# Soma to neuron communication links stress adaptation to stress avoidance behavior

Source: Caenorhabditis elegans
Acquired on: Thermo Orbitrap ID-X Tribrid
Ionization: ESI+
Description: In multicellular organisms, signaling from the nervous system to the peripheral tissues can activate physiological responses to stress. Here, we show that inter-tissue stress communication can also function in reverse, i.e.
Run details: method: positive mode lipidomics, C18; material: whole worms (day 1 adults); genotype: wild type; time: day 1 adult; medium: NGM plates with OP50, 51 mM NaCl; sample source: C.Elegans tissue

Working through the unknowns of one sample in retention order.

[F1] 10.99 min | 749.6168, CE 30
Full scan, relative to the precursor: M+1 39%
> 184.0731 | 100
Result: Tentative composition C41H86N2O7P+. (p = 0.82)

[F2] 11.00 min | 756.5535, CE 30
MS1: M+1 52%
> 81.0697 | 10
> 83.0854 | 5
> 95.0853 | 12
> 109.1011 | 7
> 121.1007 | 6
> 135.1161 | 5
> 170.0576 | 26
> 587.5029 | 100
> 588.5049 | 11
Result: Tentatively PE-NMe2(20:3(5Z,8Z,11Z)/15:0), CCCCCCCCC=CCC=CCC=CCCCC(=O)OCC(COP(=O)(O)OCCN(C)C)OC(=O)CCCCCCCCCCCCCC or a related isomer (C42H78NO8P, [M+H]+). (p = 0.53).
Structure candidates for C42H78NO8P [M+H]+, most likely first: 10% PE-NMe2(15:0/20:3(5Z,8Z,11Z)), CCCCCCCCC=CCC=CCC=CCCCC(=O)OC(COC(=O)CCCCCCCCCCCCCC)COP(=O)(O)OCCN(C)C; 6% PE-NMe2(20:3(5Z,8Z,11Z)/15:0), CCCCCCCCC=CCC=CCC=CCCCC(=O)OCC(COP(=O)(O)OCCN(C)C)OC(=O)CCCCCCCCCCCCCC; 3% CCCCCC=CCC=CCCCCCCCC(=O)OCC(COP(=O)(O)OCCN(C)C)OC(=O)CCCCCCCC=CCCCCCCC (in silico); 81% something else

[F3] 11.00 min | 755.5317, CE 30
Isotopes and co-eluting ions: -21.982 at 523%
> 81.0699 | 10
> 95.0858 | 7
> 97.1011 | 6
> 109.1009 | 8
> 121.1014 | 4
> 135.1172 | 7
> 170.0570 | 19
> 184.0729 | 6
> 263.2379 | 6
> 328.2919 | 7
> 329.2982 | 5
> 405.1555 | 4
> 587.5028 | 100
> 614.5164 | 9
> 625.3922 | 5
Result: Tentative composition C41H76N2O8P+. A better scan would help confirm this. (p = 0.70)

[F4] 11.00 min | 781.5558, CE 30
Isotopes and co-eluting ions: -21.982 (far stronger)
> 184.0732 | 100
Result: Tentatively PE-NMe2(15:0/22:5(7Z,10Z,13Z,16Z,19Z)), CCC=CCC=CCC=CCC=CCC=CCCCCCC(=O)OC(COC(=O)CCCCCCCCCCCCCC)COP(=O)(O)OCCN(C)C or a related isomer (C44H78NO8P, [M+H]+). The selected precursor is its M+1 isotope peak. (p = 0.52)

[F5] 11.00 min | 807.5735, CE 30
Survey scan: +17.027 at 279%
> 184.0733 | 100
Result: Probably PC 38:6, C46H80NO8P, as [M+H]+. The selected precursor is its M+1 isotope peak. (p = 0.80)

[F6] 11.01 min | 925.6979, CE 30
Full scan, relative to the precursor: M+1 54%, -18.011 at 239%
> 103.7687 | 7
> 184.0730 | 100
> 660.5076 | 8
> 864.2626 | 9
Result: A weak lead: PC 44:5;O, C52H94NO9P, [M+NH4]+. A better scan would help confirm this. (p = 0.67)

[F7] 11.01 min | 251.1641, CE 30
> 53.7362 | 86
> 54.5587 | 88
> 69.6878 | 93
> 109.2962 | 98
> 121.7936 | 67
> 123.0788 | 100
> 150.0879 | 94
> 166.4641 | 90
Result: Tentative composition C15H23O3+. A better scan would help confirm this. Much of the strong signal is not assigned to this ion. The spectrum may be mixed.

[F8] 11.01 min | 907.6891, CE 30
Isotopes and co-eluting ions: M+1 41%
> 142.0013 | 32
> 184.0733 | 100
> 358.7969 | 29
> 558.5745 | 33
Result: A weak lead: PC 44:6, C52H92NO8P, [M+NH4]+. A better scan would help confirm this. (p = 0.67)

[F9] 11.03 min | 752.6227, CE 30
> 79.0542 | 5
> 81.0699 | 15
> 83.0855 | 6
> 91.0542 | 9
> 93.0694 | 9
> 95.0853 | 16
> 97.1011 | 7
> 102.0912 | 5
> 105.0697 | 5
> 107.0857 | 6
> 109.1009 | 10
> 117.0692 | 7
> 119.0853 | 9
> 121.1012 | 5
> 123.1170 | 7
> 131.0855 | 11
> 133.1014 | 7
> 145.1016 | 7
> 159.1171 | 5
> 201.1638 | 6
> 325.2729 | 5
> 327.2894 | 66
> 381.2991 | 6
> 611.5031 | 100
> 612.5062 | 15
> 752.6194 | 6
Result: Small ions: 131.0855 C10H11+, 119.0853 C9H11+, 109.1009 C8H13+, 97.1011 C7H13+, 95.0853 C7H11+, 93.0694 C7H9+, 91.0542 C7H7+, 81.0699 C6H9+. The spectrum may be mixed.

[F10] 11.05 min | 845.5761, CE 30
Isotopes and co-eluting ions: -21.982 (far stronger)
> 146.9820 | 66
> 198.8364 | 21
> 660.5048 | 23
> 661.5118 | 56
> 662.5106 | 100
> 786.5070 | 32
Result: Tentative composition C46H83N2NaO8P+. This ion alone may not settle the call. (p = 0.67)

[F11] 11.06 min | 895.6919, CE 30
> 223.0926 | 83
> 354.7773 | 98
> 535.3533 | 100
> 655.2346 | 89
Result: Tentative composition C51H96N2O8P+. A better scan would help confirm this. Much of the strong signal is not assigned to this ion.

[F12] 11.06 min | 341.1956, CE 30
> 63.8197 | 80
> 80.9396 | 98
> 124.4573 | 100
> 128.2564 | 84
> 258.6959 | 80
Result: Tentative composition C18H29O6+. A better scan would help confirm this. Much of the strong signal is not assigned to this ion.

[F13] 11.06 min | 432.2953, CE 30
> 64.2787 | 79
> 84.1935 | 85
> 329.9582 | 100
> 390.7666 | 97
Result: Tentative composition C22H42NO7+. A better scan would help confirm this. Much of the strong signal is not assigned to this ion.

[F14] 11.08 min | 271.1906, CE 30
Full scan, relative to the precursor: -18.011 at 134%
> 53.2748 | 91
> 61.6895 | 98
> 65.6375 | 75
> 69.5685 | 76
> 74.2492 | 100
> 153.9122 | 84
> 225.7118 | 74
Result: Tentative composition C15H27O4+. This ion alone may not settle the call. Much of the strong signal is not assigned to this ion.

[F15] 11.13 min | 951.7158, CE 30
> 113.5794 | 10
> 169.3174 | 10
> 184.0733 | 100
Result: A weak lead: PC 46:6;O, C54H96NO9P, [M+NH4]+. A better scan would help confirm this. (p = 0.67)

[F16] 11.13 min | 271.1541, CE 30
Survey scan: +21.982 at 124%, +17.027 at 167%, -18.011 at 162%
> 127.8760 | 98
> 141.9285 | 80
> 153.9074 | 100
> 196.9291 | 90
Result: Tentative composition C14H23O5+. This ion alone may not settle the call. Much of the strong signal is not assigned to this ion.
